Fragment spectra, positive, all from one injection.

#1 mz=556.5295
556.5291 100 C34H70NO4+ precursor
538.5186 42 C34H68NO3+ (loss of H2O)
539.5223 12
284.2938 11 C18H38NO+
520.5078 10 C34H66NO2+ (loss of 2 H2O)
270.2779 8 C17H36NO+
252.2680 6 C17H34N+
266.2834 6 C18H36N+
521.5114 3
554.5151 3
Annotation: Likely the lipid Cer 34:0;O3 (C34H69NO4, [M+H]+). Estimated probability 0.84. Elutes at 13.1 min.

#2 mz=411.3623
411.3621 100 C29H47O+ precursor
109.0646 16 C7H9O+
97.0638 15 C6H9O+
299.2359 3 C21H31O+
217.1546 3
409.3499 3
83.0845 3 C6H11+
295.2413 2 C22H31+
313.2494 2
409.3902 2
Annotation: Ion formula probably C29H47O+. Estimated probability 0.81. Elutes at 13.1 min.
Ranked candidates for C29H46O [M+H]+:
0.09 Stigmasta-4,22-dien-3-one, CCC(C=CC(C)C1CCC2C3CCC4=CC(=O)CCC4(C)C3CCC12C)C(C)C
0.07 C=C(CCC(C)C1CCC2C3CCC4=CC(=O)CCC4(C)C3CCC12C)C(C)(C)C
0.07 CCC(=CCC(C)C)C(C)C1CCC2C3CCC4=CC(=O)CCC4(C)C3CCC12C
0.04 C=C(C)C(C)(C)CCC(C)C1CCC2C3CCC4=CC(=O)CCC4(C)C3CCC12C
0.03 CC=C(CCC(C)C1CCC2C3CCC4=CC(=O)CCC4(C)C3CCC12C)C(C)C
0.70 something else

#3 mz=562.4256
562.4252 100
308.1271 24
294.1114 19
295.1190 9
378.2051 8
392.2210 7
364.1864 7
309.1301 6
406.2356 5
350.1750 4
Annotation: Ranked ion formulas (unconfirmed): C37H56NO3+ (score 0.42, explains 71%). Elutes at 12.8 min.

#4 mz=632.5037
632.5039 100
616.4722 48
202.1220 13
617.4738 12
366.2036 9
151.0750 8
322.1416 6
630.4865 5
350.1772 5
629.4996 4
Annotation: Ranked ion formulas (unconfirmed): C42H66NO3+ (score 0.31, explains 58%). Elutes at 12.7 min.

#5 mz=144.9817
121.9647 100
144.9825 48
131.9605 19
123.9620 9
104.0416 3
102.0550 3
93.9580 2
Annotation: Likely inorganic or metal-containing ion. Estimated probability 0.80. Elutes at 13.2 min.

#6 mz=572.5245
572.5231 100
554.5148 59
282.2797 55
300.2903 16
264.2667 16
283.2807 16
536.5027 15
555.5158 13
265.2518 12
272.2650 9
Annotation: Composition C34H70NO5+; not identified further. A better scan would help confirm this. Elutes at 12.9 min.

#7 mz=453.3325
453.3325 100 C28H46NaO3+ precursor
187.0351 66 C9H8NaO3+
188.0360 7
205.0439 6
126.0487 6
451.3780 5
187.0801 5
271.2212 5
87.0424 4
145.1009 4 C11H13+
Annotation: Ion formula probably C28H46NaO3+. This ion alone may not settle the call. Estimated probability 0.71. Elutes at 12.8 min.

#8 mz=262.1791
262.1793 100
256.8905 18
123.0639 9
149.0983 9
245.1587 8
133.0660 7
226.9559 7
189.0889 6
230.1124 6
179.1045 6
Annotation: Ion formula probably C16H24NO2+. A better scan would help confirm this. Elutes at 12.9 min.

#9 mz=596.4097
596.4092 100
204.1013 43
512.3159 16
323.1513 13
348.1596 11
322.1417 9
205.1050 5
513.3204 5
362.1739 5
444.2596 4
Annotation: Ranked ion formulas (unconfirmed): C40H54NO3+ (score 0.33, explains 78%). Elutes at 13.3 min.

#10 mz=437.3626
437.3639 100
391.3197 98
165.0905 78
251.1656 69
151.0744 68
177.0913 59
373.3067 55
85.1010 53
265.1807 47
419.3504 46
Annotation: Precursor loses H2O to 419.3504, C2H6O to 391.3197. Fragments with one fitting formula: 85.1010 C6H13+. Elutes at 12.7 min.

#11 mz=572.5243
572.5250 100 C34H70NO5+ precursor
282.2783 67 C18H36NO+
554.5153 38
264.2654 28
300.2896 19 C18H38NO2+
555.5207 15
265.2680 9
283.2810 9
570.3896 7
254.2783 7
Annotation: Composition C34H70NO5+; not identified further. A better scan would help confirm this. Estimated probability 0.90. Elutes at 12.8 min.

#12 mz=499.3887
431.3496 100 C28H47O3+ (loss of C3H4N2)
432.3510 16
193.0848 9 C11H13O3+
167.0674 8
175.0754 8 C11H11O2+
497.2305 7
151.0760 7
455.3406 7
433.3515 7
187.0375 6 C11H7O3+
Annotation: Ion formula probably C31H51N2O3+. Estimated probability 0.55. Elutes at 13.0 min.

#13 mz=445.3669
445.3657 100 C29H49O3+ precursor
139.0755 65 C8H11O2+
307.2988 31 C21H39O+
289.2903 22
417.3717 18 C28H49O2+ (loss of CO)
81.0743 16
123.1168 16 C9H15+
135.1147 16
163.1472 15 C12H19+
308.2981 11
Annotation: Ion formula probably C29H49O3+. Estimated probability 0.84. Elutes at 12.9 min.

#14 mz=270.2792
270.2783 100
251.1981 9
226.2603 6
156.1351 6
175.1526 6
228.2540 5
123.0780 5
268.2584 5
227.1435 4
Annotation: Ion formula probably C17H36NO+. A better scan would help confirm this. Elutes at 12.6 min.

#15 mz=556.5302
556.5302 100 C34H70NO4+ precursor
538.5193 51 C34H68NO3+ (loss of H2O)
284.2934 25 C18H38NO+
539.5226 17
270.2795 12 C17H36NO+
520.5050 12 C34H66NO2+ (loss of 2 H2O)
266.2838 11 C18H36N+
252.2670 9 C17H34N+
554.5173 6
521.5148 5
Annotation: Likely the lipid Cer 34:0;O3 (C34H69NO4, [M+H]+). Estimated probability 0.84. Elutes at 13.1 min.

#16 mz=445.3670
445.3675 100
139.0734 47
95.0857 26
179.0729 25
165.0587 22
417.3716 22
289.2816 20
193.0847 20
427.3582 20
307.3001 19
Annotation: Ion formula probably C29H49O3+. Some main peaks are unassigned, so the spectrum may be mixed. Elutes at 12.6 min.

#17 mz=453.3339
453.3327 100 C30H45O3+ precursor
187.0373 47 C11H7O3+
205.0479 5
451.3319 4
189.0470 4
369.2897 4
141.1213 4
213.0883 4
181.1242 3
204.0237 3
Annotation: Ion formula probably C30H45O3+. A better scan would help confirm this. Estimated probability 0.79. Elutes at 12.8 min.

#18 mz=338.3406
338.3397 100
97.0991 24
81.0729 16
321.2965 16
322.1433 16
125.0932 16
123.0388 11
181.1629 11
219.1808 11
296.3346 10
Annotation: Composition C22H44NO+; not identified further. A better scan would help confirm this. Some main peaks are unassigned, so the spectrum may be mixed. Elutes at 13.1 min.

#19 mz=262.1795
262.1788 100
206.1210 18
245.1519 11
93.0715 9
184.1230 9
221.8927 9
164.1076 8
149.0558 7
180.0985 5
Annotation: Ion formula probably C16H24NO2+. Elutes at 12.8 min.

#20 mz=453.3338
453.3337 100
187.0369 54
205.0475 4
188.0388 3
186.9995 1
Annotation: Ion formula probably C28H46NaO3+. This ion alone may not settle the call. Elutes at 12.9 min.

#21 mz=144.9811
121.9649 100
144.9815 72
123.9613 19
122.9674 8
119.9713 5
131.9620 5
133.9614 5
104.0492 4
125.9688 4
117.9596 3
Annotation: Likely inorganic or metal-containing ion. Estimated probability 0.80. Elutes at 12.6 min.

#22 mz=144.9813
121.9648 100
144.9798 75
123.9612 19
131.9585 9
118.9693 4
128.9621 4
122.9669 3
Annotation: Likely inorganic or metal-containing ion. Estimated probability 0.80. Elutes at 13.1 min.

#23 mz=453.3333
453.3339 100 C28H46NaO3+ precursor
187.0360 42 C9H8NaO3+
188.0396 4
205.0455 3
Annotation: Ion formula probably C28H46NaO3+. Estimated probability 0.58. Elutes at 12.9 min.
Ranked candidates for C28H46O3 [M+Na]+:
0.11 Cc1c(O)cc2c(c1C=O)OC(C)(CCCC(C)CCCC(C)CCCC(C)C)CC2
0.10 Cc1cc(O)c(C=O)c2c1OC(C)(CCCC(C)CCCC(C)CCCC(C)C)CC2
0.06 CC(=O)c1c(O)ccc2c1OC(C)(CCCC(C)CCCC(C)CCCC(C)C)CC2
0.04 CC(=O)c1cc2c(cc1O)OC(C)(CCCC(C)CCCC(C)CCCC(C)C)CC2
0.69 something else

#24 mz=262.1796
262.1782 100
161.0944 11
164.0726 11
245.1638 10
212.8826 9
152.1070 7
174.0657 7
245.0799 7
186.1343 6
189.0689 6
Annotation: Composition C16H24NO2+; not identified further. A better scan would help confirm this. Elutes at 12.9 min.

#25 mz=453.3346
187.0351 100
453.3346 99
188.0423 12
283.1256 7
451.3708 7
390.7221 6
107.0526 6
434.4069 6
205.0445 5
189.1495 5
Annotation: Ion formula probably C30H45O3+. A better scan would help confirm this. Some main peaks are unassigned, so the spectrum may be mixed. Elutes at 12.8 min.

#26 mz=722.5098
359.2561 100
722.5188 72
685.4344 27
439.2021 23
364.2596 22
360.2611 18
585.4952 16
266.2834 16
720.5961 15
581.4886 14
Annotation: Precursor loses C2H8NO4P to 581.4886. Elutes at 12.7 min.

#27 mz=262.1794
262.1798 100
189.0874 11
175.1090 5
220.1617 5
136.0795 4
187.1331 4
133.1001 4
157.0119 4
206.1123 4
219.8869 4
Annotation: Ion formula probably C16H24NO2+. Elutes at 12.7 min.

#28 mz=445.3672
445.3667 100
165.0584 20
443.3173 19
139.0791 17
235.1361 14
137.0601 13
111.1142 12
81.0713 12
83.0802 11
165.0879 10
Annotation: Composition C29H49O3+; not identified further. A better scan would help confirm this. Elutes at 12.7 min.

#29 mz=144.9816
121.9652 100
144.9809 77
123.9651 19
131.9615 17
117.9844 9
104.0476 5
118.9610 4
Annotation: Likely inorganic or metal-containing ion. Estimated probability 0.80. Elutes at 12.6 min.

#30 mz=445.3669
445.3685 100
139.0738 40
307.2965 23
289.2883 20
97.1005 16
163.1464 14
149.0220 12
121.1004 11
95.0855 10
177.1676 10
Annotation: Ion formula probably C29H49O3+. Elutes at 13.0 min.

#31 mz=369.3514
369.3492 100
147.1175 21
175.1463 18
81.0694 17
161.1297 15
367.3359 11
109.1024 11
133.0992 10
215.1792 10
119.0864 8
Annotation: Composition C27H45+; not identified further. Elutes at 13.3 min.

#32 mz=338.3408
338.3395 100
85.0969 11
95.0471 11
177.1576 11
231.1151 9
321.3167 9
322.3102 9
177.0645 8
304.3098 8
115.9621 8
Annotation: Ion formula probably C22H44NO+. A better scan would help confirm this. Elutes at 12.9 min.

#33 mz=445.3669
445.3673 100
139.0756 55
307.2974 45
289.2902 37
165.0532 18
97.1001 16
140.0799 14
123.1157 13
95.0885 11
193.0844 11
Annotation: Composition C29H49O3+; not identified further. Elutes at 13.0 min.

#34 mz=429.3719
429.3717 100 C29H49O2+ precursor
165.0904 19 C10H13O2+
177.0898 7 C11H13O2+
205.1225 5 C13H17O2+
191.1064 4 C12H15O2+
149.0960 4 C10H13O+
163.1109 3 C11H15O+
427.3583 3
179.1065 3 C11H15O2+
427.3106 2
Annotation: Composition C29H49O2+; not identified further. A better scan would help confirm this. Estimated probability 0.94. Elutes at 12.8 min.

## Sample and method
Species: Mus musculus
Acquired on: maXis
Preparation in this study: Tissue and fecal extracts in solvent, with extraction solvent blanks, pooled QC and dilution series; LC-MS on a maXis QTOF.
Study: CalTech murine model autism study
MassIVE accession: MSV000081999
